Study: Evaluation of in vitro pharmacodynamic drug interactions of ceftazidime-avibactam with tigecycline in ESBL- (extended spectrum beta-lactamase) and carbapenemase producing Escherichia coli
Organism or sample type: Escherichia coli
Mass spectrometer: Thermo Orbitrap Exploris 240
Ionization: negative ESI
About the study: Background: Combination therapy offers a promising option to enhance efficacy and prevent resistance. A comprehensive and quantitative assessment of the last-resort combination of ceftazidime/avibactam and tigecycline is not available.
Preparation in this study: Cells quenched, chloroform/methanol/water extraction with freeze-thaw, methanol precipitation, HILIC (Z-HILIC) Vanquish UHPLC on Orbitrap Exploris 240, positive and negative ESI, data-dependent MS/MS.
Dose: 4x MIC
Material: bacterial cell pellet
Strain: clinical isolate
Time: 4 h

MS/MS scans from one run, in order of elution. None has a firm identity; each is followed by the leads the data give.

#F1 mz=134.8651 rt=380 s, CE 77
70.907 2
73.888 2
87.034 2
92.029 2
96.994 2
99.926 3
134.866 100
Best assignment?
Reads as inorganic or metal-containing ion. A better scan would help confirm this. Confidence 0.78.

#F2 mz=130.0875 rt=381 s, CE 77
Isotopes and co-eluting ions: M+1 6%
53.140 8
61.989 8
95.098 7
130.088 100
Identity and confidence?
Ion formula C6H12NO2-; adduct and structure open. A better scan would help confirm this.

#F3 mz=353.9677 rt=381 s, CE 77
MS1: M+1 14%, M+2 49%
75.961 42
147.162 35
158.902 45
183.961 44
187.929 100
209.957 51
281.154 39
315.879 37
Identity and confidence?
Reads as inorganic or metal-containing ion. Confidence 0.65.
